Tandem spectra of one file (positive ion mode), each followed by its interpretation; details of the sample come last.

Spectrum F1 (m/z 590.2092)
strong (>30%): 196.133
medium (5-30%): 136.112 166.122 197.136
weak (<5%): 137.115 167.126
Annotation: Low-mass fragments fit 166.122 C10H16NO+, 136.112 C9H14N+. Elutes at 404 s.

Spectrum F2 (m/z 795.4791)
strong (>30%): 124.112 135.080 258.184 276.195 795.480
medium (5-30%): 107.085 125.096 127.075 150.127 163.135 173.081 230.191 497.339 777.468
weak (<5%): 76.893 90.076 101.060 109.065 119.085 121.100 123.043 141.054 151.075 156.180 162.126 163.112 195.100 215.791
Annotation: Low-mass fragments fit 173.081 C9H9N4+, 150.127 C10H16N+, 135.080 C9H11O+, 127.075 C7H11O2+, 125.096 C8H13O+, 124.112 C8H14N+, 107.085 C8H11+. Elutes at 412 s.

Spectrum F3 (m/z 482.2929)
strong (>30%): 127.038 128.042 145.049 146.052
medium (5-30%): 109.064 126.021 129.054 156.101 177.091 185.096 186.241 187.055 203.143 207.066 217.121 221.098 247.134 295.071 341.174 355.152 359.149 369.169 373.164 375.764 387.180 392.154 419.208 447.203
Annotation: Low-mass fragments fit 156.101 C8H14NO2+, 145.049 C6H9O4+, 129.054 C6H9O3+, 127.038 C6H7O3+, 109.064 C7H9O+. Elutes at 426 s.

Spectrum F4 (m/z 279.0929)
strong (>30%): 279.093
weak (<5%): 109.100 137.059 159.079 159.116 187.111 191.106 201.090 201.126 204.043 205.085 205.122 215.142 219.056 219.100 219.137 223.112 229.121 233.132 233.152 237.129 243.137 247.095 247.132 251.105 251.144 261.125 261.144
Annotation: Low-mass fragments fit 137.059 C8H9O2+. Elutes at 449 s.

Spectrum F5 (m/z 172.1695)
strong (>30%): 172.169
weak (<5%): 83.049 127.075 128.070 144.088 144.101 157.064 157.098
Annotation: The ion is C10H22NO+. Elutes at 473 s.

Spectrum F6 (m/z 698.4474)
strong (>30%): 518.382 [C31H52NO5+ (C6H12O6 lost)] 536.393 [C31H54NO6+ (C6H10O5 lost)] 537.396 [C28H57O9+ (C9H7NO2 lost)] 698.446 [C37H64NO11+ precursor]
medium (5-30%): 156.101 [C8H14NO2+] 312.215 [C17H30NO4+] 444.347 500.373 501.374 519.385 [C28H55O8+ (C9H9NO3 lost)]
weak (<5%): 238.179 [C14H24NO2+] 294.205 445.349 680.434 681.439
Annotation: Ion formula probably C37H64NO11+. A better scan would help confirm this. Elutes at 493 s.

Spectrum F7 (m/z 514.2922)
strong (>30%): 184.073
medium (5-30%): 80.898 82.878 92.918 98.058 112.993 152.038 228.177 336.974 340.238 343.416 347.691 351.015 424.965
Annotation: Ion formula probably C26H45NO7P+. A better scan would help confirm this. Elutes at 494 s.

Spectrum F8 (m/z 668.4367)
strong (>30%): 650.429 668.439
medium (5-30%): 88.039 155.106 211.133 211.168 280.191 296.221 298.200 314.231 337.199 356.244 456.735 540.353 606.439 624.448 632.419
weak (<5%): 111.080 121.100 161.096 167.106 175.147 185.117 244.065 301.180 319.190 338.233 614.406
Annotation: Low-mass fragments fit 155.106 C9H15O2+, 121.100 C9H13+, 111.080 C7H11O+, 88.039 C3H6NO2+. Elutes at 495 s.

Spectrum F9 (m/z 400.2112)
strong (>30%): 206.117 [C12H16NO2+ (C11H14O3 lost)] 382.203 400.211 [C23H30NO5+ precursor]
medium (5-30%): 76.039 [C2H6NO2+] 91.054 [C7H7+] 107.085 [C8H11+] 131.085 [C10H11+] 133.064 [C9H9O+] 135.080 [C9H11O+] 148.111 [C10H14N+] 149.096 [C10H13O+] 150.091 [C9H12NO+] 151.075 [C9H11O2+] 154.086 [C8H12NO2+] 155.085 [C12H11+] 169.100 [C13H13+] 171.117 173.095 [C12H13O+] 177.090 [C11H13O2+] 197.096 [C14H13O+] 289.158 [C21H21O+ (C2H9NO4 lost)] 324.195 [C21H26NO2+ (C2H4O3 lost)] 340.159 340.196 364.196 368.196 382.243 384.000
Annotation: Ion formula probably C23H30NO5+. Elutes at 515 s.

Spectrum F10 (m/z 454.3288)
strong (>30%): 104.106 [C5H14NO+] 454.332 [C22H49NO6P+ precursor]
medium (5-30%): 184.073 [C5H15NO4P+]
weak (<5%): 86.096 124.999
Annotation: Probably LPC O-14:0, C22H48NO6P, as [M+H]+. Elutes at 533 s.

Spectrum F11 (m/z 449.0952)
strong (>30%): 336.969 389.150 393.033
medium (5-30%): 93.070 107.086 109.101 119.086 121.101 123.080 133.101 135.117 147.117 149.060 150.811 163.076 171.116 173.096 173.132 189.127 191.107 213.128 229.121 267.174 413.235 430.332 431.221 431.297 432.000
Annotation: Low-mass fragments fit 171.116 C13H15+, 133.101 C10H13+, 121.101 C9H13+, 119.086 C9H11+, 109.101 C8H13+, 93.070 C7H9+. Elutes at 539 s.

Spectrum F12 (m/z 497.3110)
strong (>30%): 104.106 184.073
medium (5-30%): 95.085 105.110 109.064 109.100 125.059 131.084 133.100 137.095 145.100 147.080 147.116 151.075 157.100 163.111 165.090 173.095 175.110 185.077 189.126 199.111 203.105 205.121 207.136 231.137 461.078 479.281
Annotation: Low-mass fragments fit 163.111 C11H15O+, 151.075 C9H11O2+, 147.116 C11H15+, 145.100 C11H13+, 137.095 C9H13O+, 133.100 C10H13+, 131.084 C10H11+, 125.059 C7H9O2+, 109.100 C8H13+, 104.106 C5H14NO+, 95.085 C7H11+. Possible markers: 104.106 (choline). Elutes at 559 s.

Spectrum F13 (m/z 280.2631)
strong (>30%): 95.085 [C7H11+ (C11H23NO lost)] 109.101 [C8H13+ (C10H21NO lost)] 245.226 [C18H29+ (H2O + NH3 lost)] 263.236 [C18H31O+ (NH3 lost)] 280.263 [C18H34NO+ precursor]
medium (5-30%): 69.069 [C5H9+] 81.069 [C6H9+ (C12H25NO lost)] 83.085 [C6H11+ (C12H23NO lost)] 97.101 [C7H13+ (C11H21NO lost)] 111.116 [C8H15+ (C10H19NO lost)] 114.091 [C6H12NO+ (C12H22 lost)] 119.085 [C9H11+ (C9H23NO lost)] 121.101 [C9H13+ (C9H21NO lost)] 123.116 [C9H15+ (C9H19NO lost)] 128.106 [C7H14NO+ (C11H20 lost)] 133.101 [C10H13+ (C8H21NO lost)] 135.116 [C10H15+ (C8H19NO lost)] 137.132 [C10H17+ (C8H17NO lost)] 142.122 [C8H16NO+ (C10H18 lost)] 147.116 [C11H15+ (C7H19NO lost)] 149.132 [C11H17+ (C7H17NO lost)] 151.147 [C11H19+ (C7H15NO lost)] 161.132 163.148 [C12H19+ (C6H15NO lost)] 165.163 [C12H21+ (C6H13NO lost)] 175.148 179.179 [C13H23+ (C5H11NO lost)] 221.226 [C16H29+ (C2H5NO lost)]
Annotation: Probably FA 18:2 amide, C18H33NO, as [M+H]+. Elutes at 576 s.

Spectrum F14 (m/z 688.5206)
strong (>30%): 89.059 [C4H9O2+] 133.085 [C6H13O3+]
medium (5-30%): 57.070 [C4H9+] 71.086 [C5H11+] 73.065 [C4H9O+] 85.101 [C6H13+] 87.044 [C4H7O2+] 107.070 [C4H11O3+] 109.101 [C8H13+] 125.087 126.885 130.086 152.182 159.117 [C12H15+] 161.097 177.112 182.981 336.958 369.405 399.985 485.254 523.641 529.201 538.168 626.490 638.673
weak (<5%): 153.091 [C9H13O2+] 154.112
Annotation: Likely formula C34H70O12 ([M+NH4]+, ion C34H74NO12+). Elutes at 610 s.
Chance of each structure for C34H70O12 [M+NH4]+: CCCCCCCCCCCCOCCOCCOCCOCCOCCOCCOCCOCCOCCOCCOCCO, p=14%; not listed, p=86%

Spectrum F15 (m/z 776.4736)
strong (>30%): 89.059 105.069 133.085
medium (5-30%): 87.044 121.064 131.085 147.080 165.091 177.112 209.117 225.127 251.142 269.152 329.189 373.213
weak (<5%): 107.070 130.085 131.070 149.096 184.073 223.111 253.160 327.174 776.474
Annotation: Low-mass fragments fit 133.085 C6H13O3+, 131.085 C10H11+, 121.064 C8H9O+, 105.069 C8H9+, 89.059 C4H9O2+, 87.044 C4H7O2+. Possible markers: 133.085 (polyethylene glycol unit), 89.059 (polyethylene glycol unit). Elutes at 617 s.

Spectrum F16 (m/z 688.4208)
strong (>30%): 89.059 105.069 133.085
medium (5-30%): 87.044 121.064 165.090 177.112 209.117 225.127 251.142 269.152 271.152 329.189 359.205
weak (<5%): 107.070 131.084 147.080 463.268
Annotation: Low-mass fragments fit 165.090 C10H13O2+, 133.085 C6H13O3+, 121.064 C8H9O+, 105.069 C8H9+, 89.059 C4H9O2+, 87.044 C4H7O2+. Possible markers: 133.085 (polyethylene glycol unit), 89.059 (polyethylene glycol unit). Elutes at 619 s.

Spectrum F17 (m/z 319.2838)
strong (>30%): 89.059 151.096 [C6H15O4+ (C12H24 lost)]
medium (5-30%): 71.085 [C5H11+] 81.069 [C6H9+] 85.100 [C6H13+] 95.085 [C7H11+] 109.100 [C8H13+] 121.100 [C9H13+ (C9H26O4 lost)] 123.116 [C9H15+ (C9H24O4 lost)] 133.085 133.100 [C10H13+ (C8H26O4 lost)] 135.116 [C10H15+ (C8H24O4 lost)] 145.100 149.095 159.116 161.095 161.131 [C12H17+ (C6H22O4 lost)] 171.116 175.147 [C13H19+ (C5H20O4 lost)] 185.094 213.126 235.147 259.169 283.204 287.200 291.170 301.215 301.288
Annotation: Ion formula probably C18H39O4+. Elutes at 619 s.
Chance of each structure for C18H38O4 [M+H]+: Triethylene Glycol Monododecyl Ether, CCCCCCCCCCCCOCCOCCOCCO, p=5%; 2-[2-[2-(9-methylundecoxy)ethoxy]ethoxy]ethanol, CCC(C)CCCCCCCCOCCOCCOCCO, p=4%; 2-[2-[2-(10-methylundecoxy)ethoxy]ethoxy]ethanol, CC(C)CCCCCCCCCOCCOCCOCCO, p=4%; 2-[2-[2-(2-methylundecoxy)ethoxy]ethoxy]ethanol, CCCCCCCCCC(C)COCCOCCOCCO, p=3%; not listed, p=84%

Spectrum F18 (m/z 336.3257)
strong (>30%): 301.288 [C22H37+ (H2O + NH3 lost)] 319.299 [C22H39O+ (NH3 lost)] 336.325 [C22H42NO+ precursor]
medium (5-30%): 69.069 [C5H9+] 81.069 [C6H9+] 83.085 [C6H11+] 95.085 [C7H11+] 97.101 [C7H13+] 100.075 [C5H10NO+] 109.101 [C8H13+] 111.116 [C8H15+] 114.091 [C6H12NO+] 121.101 [C9H13+] 123.116 [C9H15+] 128.107 [C7H14NO+] 133.101 [C10H13+] 135.116 [C10H15+] 137.132 [C10H17+ (C12H25NO lost)] 142.122 [C8H16NO+ (C14H26 lost)] 147.116 [C11H15+ (C11H27NO lost)] 149.132 [C11H17+ (C11H25NO lost)] 156.138 [C9H18NO+ (C13H24 lost)] 161.132 [C12H17+ (C10H25NO lost)] 163.148 [C12H19+ (C10H23NO lost)] 175.148 [C13H19+ (C9H23NO lost)] 189.163 219.210 [C16H27+ (C6H15NO lost)] 221.226 [C16H29+ (C6H13NO lost)]
Annotation: The ion is C22H42NO+. Elutes at 675 s.

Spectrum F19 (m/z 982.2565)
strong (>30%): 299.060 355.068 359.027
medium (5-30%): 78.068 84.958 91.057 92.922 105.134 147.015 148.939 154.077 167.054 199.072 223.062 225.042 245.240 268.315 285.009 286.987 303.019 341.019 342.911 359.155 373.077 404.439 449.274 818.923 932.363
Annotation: Likely siloxane background ion. Elutes at 818 s.

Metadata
Source given for the study: environmental samples
Instrument: LTQ Orbitrap Elite
This injection: material: seawater dissolved organic matter; extract: PPL solid-phase extraction; setting: coastal pier, diel sampling; method: positive mode DDA LC-MS/MS, LTQ Orbitrap Elite
Project: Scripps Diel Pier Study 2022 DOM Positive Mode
Tags: DOM, Non-targeted LC-MS/MS, marine, diel
Accession: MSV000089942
